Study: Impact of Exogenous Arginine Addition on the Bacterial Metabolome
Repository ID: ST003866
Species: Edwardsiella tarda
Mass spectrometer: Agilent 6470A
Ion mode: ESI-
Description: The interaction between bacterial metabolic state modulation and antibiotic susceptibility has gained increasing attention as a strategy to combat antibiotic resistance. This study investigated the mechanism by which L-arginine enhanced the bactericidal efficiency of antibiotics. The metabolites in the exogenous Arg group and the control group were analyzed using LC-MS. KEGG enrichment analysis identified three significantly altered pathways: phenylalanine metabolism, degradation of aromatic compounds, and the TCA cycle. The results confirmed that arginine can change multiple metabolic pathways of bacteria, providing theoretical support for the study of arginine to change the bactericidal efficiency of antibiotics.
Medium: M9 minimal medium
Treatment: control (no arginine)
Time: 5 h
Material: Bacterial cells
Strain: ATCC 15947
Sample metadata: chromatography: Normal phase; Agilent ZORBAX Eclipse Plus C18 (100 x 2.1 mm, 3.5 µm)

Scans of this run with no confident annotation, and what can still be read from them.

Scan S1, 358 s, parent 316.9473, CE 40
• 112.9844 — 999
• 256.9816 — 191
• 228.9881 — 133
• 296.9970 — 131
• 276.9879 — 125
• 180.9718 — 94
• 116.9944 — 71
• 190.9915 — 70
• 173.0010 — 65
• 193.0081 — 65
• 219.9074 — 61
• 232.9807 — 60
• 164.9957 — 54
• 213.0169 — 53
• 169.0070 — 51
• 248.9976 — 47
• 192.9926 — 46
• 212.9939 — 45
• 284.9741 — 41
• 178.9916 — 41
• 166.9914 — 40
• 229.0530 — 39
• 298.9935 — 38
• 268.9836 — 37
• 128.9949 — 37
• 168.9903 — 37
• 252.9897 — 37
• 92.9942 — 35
Reads as salt cluster ion (C5HO6F6Na2-). This scan alone may not settle the call. (p = 0.84) The spectrum may be mixed.

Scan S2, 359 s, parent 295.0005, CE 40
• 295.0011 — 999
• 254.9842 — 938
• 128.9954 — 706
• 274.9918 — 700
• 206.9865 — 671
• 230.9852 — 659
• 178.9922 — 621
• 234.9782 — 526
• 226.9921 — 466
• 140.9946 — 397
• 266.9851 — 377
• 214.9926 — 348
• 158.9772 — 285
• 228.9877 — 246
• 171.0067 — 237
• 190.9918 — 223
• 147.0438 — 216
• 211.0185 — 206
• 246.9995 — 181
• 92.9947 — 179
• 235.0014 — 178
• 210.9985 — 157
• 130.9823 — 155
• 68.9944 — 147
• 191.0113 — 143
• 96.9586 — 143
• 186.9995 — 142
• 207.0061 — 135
Precursor loses C2H4O2 to 234.9782, CH2O2 + H2O to 230.9852. No confident formula. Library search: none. The spectrum may be mixed.

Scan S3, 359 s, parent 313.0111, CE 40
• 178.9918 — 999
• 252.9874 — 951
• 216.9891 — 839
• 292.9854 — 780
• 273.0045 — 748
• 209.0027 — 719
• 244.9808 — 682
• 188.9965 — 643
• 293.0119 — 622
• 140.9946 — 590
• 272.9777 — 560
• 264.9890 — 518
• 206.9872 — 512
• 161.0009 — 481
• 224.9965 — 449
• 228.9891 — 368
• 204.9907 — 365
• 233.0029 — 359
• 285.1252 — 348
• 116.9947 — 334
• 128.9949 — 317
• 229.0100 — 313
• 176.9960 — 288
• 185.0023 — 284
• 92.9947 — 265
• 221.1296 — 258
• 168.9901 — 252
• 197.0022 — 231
Likely metal adduct ion. (p = 0.51) The spectrum may be mixed.

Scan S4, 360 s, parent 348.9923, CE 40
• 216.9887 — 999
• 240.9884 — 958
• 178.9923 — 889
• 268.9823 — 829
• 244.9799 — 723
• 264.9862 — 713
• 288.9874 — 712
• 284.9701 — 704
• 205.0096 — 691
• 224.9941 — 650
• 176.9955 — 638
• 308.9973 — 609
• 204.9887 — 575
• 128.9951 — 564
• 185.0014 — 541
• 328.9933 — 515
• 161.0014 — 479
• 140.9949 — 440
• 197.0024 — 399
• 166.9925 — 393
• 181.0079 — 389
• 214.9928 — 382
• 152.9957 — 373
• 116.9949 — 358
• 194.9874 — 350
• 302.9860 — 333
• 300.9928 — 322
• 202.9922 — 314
Precursor loses CH2O2 to 302.9860. Tentative formulas, best first: C9H11N4O5P2S- (96% of fragment height). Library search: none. The spectrum may be mixed.

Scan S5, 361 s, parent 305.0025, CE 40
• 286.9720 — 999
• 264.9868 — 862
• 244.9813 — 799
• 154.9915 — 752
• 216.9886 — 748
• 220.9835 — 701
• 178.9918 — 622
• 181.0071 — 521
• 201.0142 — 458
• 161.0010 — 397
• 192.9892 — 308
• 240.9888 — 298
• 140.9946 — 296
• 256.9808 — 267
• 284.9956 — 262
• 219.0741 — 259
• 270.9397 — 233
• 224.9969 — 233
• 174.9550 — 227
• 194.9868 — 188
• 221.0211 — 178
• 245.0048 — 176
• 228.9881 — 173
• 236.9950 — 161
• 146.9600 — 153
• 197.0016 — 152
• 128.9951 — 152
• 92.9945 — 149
Precursor loses C2H4O2 to 244.9813. No confident formula. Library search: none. The spectrum may be mixed.

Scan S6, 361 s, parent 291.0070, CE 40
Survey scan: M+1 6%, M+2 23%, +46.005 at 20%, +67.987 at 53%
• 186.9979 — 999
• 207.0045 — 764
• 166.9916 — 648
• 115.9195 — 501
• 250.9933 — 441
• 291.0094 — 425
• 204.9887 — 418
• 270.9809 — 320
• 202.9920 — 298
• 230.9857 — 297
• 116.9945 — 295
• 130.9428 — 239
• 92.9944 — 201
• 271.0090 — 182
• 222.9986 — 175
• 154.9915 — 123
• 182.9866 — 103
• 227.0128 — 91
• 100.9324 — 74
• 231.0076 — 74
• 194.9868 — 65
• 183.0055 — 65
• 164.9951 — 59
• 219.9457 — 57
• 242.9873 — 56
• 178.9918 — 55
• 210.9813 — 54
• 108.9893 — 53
Best ion formula, uncertain: C7H6F6NaO4-. This ion alone may not settle the call. (p = 0.59).
Fragment ions: 291.0094 precursor; 230.9857 C5H2F6NaO2- (C2H4O2 lost); 227.0128 C5H5F6O3- (C2HNaO lost); 222.9986 C6H4F4NaO3- (CH2F2O lost); 207.0045 C6H4F4NaO2- (CH2F2O2 lost); 166.9916 C6F5-; 164.9951 C6HF4O-

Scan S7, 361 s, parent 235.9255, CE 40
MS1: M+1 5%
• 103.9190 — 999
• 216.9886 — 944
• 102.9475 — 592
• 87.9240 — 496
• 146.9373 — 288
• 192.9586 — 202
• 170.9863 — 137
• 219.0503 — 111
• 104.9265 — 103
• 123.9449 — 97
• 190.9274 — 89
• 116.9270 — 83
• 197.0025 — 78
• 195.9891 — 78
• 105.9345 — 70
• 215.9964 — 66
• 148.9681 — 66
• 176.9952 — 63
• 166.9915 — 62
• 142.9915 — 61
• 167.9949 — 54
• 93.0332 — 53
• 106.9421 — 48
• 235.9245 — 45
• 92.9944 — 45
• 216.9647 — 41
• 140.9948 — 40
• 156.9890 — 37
Likely inorganic or metal-containing ion. This scan alone may not settle the call. (p = 0.78)

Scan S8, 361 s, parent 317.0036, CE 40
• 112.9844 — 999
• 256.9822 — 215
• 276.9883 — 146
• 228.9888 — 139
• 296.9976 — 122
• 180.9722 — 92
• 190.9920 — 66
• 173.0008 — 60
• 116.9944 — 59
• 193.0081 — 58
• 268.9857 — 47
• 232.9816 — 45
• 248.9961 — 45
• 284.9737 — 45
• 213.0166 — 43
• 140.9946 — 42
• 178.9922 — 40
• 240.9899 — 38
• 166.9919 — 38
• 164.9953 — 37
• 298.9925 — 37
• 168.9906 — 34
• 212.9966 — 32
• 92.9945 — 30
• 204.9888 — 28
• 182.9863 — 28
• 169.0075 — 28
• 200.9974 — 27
No confident formula. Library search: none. The spectrum may be mixed.

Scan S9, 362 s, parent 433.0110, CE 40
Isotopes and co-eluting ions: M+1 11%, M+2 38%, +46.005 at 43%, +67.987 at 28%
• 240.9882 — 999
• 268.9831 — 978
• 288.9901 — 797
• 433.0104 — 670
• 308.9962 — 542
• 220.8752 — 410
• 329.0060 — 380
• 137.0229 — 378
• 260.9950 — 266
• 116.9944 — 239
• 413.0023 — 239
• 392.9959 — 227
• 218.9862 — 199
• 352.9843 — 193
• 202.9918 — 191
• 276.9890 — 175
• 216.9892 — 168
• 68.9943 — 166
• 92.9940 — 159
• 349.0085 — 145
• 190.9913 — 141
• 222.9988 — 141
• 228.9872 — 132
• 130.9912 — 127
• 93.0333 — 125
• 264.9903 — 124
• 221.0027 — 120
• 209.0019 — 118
Precursor loses HF to 413.0023. No confident formula. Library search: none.

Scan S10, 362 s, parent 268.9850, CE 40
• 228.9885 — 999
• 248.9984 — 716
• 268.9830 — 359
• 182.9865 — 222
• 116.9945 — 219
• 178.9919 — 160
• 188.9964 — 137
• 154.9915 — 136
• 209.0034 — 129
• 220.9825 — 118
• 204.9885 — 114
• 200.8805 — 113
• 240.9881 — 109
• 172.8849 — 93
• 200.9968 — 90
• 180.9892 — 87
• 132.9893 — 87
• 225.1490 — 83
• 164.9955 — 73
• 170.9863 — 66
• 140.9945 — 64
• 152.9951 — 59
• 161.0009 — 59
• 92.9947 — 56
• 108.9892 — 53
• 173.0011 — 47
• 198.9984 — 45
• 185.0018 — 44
No confident formula. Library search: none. The spectrum may be mixed.

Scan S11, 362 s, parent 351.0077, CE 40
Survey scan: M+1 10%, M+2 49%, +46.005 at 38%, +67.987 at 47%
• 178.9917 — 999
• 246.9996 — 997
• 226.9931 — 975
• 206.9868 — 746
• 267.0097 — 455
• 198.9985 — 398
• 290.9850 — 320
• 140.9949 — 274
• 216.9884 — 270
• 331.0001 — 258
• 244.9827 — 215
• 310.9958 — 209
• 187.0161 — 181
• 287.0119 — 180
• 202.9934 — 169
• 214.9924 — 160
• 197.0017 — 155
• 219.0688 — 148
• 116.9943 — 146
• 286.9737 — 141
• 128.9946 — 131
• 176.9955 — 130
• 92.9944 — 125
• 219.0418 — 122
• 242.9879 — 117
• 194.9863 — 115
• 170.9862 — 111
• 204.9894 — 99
Precursor loses HF to 331.0001, C2H4O2 to 290.9850. No confident formula. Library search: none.

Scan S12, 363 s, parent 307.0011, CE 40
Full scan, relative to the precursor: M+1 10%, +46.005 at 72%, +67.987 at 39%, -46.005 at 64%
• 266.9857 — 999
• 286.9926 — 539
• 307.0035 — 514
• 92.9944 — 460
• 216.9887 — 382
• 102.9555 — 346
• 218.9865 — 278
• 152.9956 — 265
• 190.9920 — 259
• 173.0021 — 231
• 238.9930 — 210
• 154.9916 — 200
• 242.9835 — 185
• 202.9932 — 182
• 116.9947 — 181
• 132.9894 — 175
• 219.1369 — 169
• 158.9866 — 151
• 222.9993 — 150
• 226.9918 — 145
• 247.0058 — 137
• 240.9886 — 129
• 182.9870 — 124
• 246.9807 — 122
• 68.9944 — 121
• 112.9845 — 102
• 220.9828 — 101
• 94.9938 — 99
Precursor loses HF to 286.9926, C2H4O2 to 246.9807, CH2O2 + H2O to 242.9835. No confident formula. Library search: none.

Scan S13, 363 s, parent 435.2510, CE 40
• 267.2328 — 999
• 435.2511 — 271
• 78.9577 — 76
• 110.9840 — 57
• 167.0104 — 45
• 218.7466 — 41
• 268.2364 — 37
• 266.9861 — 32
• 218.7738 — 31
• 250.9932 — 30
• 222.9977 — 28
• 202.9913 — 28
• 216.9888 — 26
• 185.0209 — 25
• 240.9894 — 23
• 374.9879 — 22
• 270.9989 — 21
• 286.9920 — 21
Likely formula C21H41O7P ([M-H]-, ion C21H40O7P-). Class: Glycerophospholipids. This scan alone may not settle the call. (p = 0.91) The spectrum may be mixed.
Fragment ions: 435.2511 precursor; 267.2328 C17H31O2-; 167.0104 C4H8O5P-; 110.9840 CH4O4P-; 78.9577 O3P-
Structure candidates for C21H41O7P [M-H]-, most likely first: CCCCCCCC=CCCCCCCCC(=O)OCC(O)COP(=O)(O)OC (in silico), p=11%; other, p=89%

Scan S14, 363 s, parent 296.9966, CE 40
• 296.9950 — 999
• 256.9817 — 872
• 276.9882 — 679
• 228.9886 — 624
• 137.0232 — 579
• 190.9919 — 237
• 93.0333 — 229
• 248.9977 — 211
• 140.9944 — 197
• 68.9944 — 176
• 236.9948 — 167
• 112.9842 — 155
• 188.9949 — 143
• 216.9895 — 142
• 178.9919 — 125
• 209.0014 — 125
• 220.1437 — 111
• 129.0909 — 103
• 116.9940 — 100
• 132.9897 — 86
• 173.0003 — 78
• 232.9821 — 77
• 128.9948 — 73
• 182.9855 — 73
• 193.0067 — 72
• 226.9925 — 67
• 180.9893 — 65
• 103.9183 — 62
The ion is C8H4F3N2O7-. This ion alone may not settle the call. The spectrum may be mixed.

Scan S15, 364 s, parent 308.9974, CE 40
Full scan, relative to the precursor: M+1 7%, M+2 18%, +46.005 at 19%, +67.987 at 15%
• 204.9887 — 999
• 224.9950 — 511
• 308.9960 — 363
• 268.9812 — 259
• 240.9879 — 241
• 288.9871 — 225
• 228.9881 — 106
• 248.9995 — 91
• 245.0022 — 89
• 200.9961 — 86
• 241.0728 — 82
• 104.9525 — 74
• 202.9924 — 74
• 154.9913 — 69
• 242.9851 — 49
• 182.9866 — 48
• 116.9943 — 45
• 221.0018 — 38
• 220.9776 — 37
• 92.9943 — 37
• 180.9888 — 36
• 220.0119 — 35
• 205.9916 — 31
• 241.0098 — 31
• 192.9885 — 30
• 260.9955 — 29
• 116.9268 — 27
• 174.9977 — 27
Best ion formula, uncertain: C12H3F6O3-. This scan alone may not settle the call. (p = 0.74).
Fragment ions: 308.9960 precursor; 116.9943 C5F3-
